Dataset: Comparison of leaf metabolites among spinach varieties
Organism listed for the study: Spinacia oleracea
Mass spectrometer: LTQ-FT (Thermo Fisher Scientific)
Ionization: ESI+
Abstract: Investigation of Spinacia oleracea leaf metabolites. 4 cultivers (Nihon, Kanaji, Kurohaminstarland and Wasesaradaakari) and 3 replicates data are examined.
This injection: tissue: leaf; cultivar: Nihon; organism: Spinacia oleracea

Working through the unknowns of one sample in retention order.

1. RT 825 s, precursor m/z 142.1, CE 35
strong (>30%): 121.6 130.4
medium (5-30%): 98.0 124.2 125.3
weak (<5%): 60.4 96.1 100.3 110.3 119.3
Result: Tentative composition C6H12N3O+. The call may need more than this one scan.

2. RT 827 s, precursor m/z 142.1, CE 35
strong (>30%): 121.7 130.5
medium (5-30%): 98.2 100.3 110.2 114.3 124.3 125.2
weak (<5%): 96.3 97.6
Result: Tentative composition C6H12N3O+. The call may need more than this one scan.

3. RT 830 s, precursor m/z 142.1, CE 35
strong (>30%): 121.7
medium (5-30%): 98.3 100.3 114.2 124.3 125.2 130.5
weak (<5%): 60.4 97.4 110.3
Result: Tentative composition C6H12N3O+. The call may need more than this one scan.

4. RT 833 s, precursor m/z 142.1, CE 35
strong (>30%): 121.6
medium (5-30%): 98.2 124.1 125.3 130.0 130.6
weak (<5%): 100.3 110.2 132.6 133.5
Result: Tentative composition C6H12N3O+. The call may need more than this one scan.

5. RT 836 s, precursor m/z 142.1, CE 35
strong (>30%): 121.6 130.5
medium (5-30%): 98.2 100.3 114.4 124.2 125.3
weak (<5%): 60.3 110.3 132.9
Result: Tentative composition C6H12N3O+. The call may need more than this one scan.

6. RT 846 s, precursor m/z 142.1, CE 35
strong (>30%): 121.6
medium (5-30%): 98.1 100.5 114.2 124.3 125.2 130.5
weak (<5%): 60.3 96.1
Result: Tentative composition C6H12N3O+. The call may need more than this one scan.

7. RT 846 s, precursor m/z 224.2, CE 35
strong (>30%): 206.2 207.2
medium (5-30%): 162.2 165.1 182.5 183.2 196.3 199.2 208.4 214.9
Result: Tentative composition C10H26NO4+. The call may need more than this one scan.

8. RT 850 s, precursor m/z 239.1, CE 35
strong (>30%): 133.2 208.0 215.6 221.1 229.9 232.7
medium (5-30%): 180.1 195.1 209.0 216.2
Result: Tentative composition C12H19N2O3+. The call may need more than this one scan.

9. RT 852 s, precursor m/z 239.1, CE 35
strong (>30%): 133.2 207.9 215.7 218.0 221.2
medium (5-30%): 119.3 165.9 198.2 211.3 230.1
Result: Tentative composition C12H19N2O3+. The call may need more than this one scan.

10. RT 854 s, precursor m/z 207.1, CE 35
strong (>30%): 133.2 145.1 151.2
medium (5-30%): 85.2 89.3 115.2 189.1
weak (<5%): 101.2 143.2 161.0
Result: Tentative composition C11H15N2O2+. The call may need more than this one scan.

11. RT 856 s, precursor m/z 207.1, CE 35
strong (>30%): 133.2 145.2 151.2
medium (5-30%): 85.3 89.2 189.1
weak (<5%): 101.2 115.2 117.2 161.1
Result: Tentative composition C11H15N2O2+. The call may need more than this one scan.

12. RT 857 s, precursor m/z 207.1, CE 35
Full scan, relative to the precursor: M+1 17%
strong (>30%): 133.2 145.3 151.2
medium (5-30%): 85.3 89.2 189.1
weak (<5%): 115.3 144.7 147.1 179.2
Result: Tentative composition C11H15N2O2+. The call may need more than this one scan.

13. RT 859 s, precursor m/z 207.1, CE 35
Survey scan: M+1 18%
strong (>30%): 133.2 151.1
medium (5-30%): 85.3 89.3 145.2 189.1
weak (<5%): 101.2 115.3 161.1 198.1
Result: Tentative composition C11H15N2O2+. The call may need more than this one scan.

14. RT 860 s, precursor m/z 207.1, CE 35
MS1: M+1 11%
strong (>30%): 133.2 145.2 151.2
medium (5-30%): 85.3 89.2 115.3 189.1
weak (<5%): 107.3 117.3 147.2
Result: Tentative composition C11H15N2O2+. The call may need more than this one scan.

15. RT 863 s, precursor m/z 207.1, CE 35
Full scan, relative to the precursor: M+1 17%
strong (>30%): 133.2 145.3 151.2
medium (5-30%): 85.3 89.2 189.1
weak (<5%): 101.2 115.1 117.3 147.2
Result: Tentative composition C11H15N2O2+. The call may need more than this one scan.
